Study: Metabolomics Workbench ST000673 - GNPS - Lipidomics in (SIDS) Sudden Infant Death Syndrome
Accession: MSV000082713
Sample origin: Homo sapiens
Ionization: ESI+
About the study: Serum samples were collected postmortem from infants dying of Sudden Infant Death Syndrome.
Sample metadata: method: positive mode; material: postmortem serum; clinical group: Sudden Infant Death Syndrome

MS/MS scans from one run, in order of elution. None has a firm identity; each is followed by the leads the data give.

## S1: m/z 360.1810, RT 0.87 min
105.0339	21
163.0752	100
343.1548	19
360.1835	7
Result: Tentatively Di(propylene glycol) dibenzoate, CC(COCC(C)OC(=O)c1ccccc1)OC(=O)c1ccccc1 or a related isomer (C20H22O5, [M+NH4]+). (p = 0.58).
Assigned peaks: 105.0339: C7H5O+ | 163.0752: C10H11O2+ | 343.1548: C20H23O5+ | 360.1835: C20H26NO5+ precursor
Structure candidates for C20H22O5 [M+NH4]+, most likely first: Di(propylene glycol) dibenzoate, CC(COCC(C)OC(=O)c1ccccc1)OC(=O)c1ccccc1: 0.40 | 3-(3-benzoyloxypropoxy)propyl benzoate, O=C(OCCCOCCCOC(=O)c1ccccc1)c1ccccc1: 0.08 | 2-(2-benzoyloxypropoxy)propyl benzoate, CC(COC(=O)c1ccccc1)OCC(C)OC(=O)c1ccccc1: 0.04 | 2-(1-benzoyloxypropan-2-yloxy)propyl benzoate, CC(COC(=O)c1ccccc1)OC(C)COC(=O)c1ccccc1: 0.03 | none of these: 0.45

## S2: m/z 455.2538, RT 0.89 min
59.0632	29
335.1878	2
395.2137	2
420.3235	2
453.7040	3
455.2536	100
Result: Ion formula probably C26H35N2O5+. This ion alone may not settle the call.

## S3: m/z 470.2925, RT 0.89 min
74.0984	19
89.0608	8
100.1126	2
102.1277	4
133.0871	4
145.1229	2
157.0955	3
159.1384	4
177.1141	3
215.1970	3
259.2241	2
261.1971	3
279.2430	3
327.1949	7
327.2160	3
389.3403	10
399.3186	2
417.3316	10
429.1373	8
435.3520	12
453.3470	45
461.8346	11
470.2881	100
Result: By mass alone: 159.1384 C9H19O2+, 133.0871 C6H13O3+, 102.1277 C6H16N+, 100.1126 C6H14N+, 89.0608 C4H9O2+. No confident formula. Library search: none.

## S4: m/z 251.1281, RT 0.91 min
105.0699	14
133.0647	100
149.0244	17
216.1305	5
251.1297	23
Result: Likely formula C14H18O4 ([M+H]+, ion C14H19O4+). Likely class: Benzene and substituted derivatives. (p = 0.81).
Assigned peaks: 105.0699: C8H9+ | 133.0647: C9H9O+ | 149.0244: C8H5O3+ | 251.1297: C14H19O4+ precursor

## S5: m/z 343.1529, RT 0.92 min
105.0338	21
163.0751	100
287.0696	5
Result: [M+H]+ of C20H22O5; best candidate, uncertain: Di(propylene glycol) dibenzoate, CC(COCC(C)OC(=O)c1ccccc1)OC(=O)c1ccccc1. Likely class: Benzene and substituted derivatives. (p = 0.68).
Assigned peaks: 105.0338: C7H5O+ | 163.0751: C10H11O2+
Structure candidates for C20H22O5 [M+H]+, most likely first: Di(propylene glycol) dibenzoate, CC(COCC(C)OC(=O)c1ccccc1)OC(=O)c1ccccc1: 0.68 | 2-(2-benzoyloxypropoxy)propyl benzoate, CC(COC(=O)c1ccccc1)OCC(C)OC(=O)c1ccccc1: 0.09 | 3-(3-benzoyloxypropoxy)propyl benzoate, O=C(OCCCOCCCOC(=O)c1ccccc1)c1ccccc1: 0.08 | 2-(1-benzoyloxypropan-2-yloxy)propyl benzoate, CC(COC(=O)c1ccccc1)OC(C)COC(=O)c1ccccc1: 0.08 | none of these: 0.07

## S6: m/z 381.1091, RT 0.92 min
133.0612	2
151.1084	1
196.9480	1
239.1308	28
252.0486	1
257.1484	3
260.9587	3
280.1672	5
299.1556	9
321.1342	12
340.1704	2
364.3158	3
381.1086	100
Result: Composition C20H22KO5+; not identified further. This ion alone may not settle the call.

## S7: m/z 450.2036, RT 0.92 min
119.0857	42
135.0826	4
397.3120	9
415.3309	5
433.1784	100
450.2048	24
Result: Precursor loses NH3 to 433.1784. By mass alone: 119.0857 C9H11+. Tentative formulas, best first: C26H32N3S2+ 0.37; C20H33N3NaO5S+ 0.18; C22H32N3O5S+ 0.14. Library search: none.

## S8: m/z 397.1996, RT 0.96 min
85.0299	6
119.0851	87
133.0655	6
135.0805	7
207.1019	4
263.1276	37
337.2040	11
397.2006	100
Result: Composition C24H29O5+; not identified further. (p = 0.94).
Assigned peaks: 119.0851: C9H11+ | 133.0655: C9H9O+ | 135.0805: C9H11O+ | 207.1019: C12H15O3+ | 263.1276: C15H19O4+ | 397.2006: C24H29O5+ precursor
Structure candidates for C24H30O6 [M+H-H2O]+, most likely first: Dimethyldibenzylidene sorbitol, Cc1ccc(C2OC3COC(c4ccc(C)c(C)c4)OC3C(C(O)CO)O2)cc1C: 0.21 | Cc1ccc(C)c(C2OC3COC(c4cc(C)ccc4C)OC3C(C(O)CO)O2)c1: 0.04 | none of these: 0.75

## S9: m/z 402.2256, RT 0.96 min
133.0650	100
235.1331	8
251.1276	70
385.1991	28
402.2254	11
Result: Ion formula probably C23H32NO5+. (p = 0.67).
Assigned peaks: 133.0650: C9H9O+ | 235.1331: C14H19O3+ | 251.1276: C14H19O4+ | 385.1991: C23H29O5+ | 402.2254: C23H32NO5+ precursor

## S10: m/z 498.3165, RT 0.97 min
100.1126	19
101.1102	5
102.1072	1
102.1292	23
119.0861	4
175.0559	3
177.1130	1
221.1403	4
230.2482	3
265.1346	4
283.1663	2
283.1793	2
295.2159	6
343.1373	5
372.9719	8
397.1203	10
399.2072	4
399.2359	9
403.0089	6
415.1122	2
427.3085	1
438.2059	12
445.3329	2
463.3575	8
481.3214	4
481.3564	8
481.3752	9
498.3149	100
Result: By mass alone: 119.0861 C9H11+, 100.1126 C6H14N+. No confident formula. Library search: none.

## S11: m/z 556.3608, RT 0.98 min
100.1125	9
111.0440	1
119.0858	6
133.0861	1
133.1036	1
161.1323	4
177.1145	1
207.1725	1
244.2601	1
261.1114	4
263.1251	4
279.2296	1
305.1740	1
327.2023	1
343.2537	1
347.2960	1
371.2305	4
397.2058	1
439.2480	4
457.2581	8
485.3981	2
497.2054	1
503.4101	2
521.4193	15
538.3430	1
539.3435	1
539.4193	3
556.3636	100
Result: By mass alone: 161.1323 C12H17+, 119.0858 C9H11+, 100.1125 C6H14N+. No confident formula. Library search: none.

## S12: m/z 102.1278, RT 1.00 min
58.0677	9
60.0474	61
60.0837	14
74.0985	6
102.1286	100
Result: Ion formula probably C6H16N+.

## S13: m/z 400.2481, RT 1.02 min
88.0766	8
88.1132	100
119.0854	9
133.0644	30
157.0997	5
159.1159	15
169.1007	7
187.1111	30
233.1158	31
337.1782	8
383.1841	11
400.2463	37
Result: By mass alone: 169.1007 C13H13+, 119.0854 C9H11+, 88.1132 C5H14N+, 88.0766 C4H10NO+. No confident formula. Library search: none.

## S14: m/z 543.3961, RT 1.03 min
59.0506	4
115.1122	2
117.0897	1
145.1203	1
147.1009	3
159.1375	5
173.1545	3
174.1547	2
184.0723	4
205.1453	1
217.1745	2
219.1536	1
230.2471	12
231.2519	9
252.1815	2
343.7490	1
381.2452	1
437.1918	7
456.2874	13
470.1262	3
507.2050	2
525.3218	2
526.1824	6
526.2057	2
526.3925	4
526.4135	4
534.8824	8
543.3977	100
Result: By mass alone: 173.1545 C10H21O2+, 115.1122 C7H15O+. No confident formula. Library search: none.

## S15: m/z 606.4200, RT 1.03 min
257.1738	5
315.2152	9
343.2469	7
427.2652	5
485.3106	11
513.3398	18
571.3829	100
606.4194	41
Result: Likely formula C31H56O10 ([M+NH4]+, ion C31H60NO10+). (p = 0.74).
Assigned peaks: 257.1738: C14H25O4+ | 315.2152: C17H31O5+ | 343.2469: C19H35O5+ | 513.3398: C28H49O8+ | 571.3829: C31H55O9+ | 606.4194: C31H60NO10+ precursor

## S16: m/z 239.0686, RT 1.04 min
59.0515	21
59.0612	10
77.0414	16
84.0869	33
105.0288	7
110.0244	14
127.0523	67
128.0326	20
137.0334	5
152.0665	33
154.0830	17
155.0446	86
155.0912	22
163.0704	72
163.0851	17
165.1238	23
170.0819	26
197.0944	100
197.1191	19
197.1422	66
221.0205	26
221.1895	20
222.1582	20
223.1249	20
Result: By mass alone: 110.0244 C5H4NO2+, 59.0612 C2H7N2+. No confident formula. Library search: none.

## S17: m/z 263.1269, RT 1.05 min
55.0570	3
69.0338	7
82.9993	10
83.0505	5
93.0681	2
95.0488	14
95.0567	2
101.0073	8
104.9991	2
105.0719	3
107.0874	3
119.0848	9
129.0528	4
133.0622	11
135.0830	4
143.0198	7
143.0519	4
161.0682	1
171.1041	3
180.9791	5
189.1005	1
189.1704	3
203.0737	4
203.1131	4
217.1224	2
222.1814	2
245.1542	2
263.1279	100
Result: Ion formula probably C15H19O4+.

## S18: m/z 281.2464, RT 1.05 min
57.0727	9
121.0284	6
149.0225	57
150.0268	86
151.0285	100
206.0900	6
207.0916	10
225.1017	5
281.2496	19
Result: Composition C18H33O2+; not identified further. This scan alone may not settle the call. Much of the strong signal is not assigned to this ion.

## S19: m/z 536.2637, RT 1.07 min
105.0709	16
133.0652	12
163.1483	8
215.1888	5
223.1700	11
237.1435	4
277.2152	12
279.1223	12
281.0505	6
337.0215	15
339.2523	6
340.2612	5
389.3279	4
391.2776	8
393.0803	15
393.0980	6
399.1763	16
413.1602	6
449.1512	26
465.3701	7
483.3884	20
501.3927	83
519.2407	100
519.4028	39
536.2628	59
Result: By mass alone: 163.1483 C12H19+, 105.0709 C8H9+. No confident formula. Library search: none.
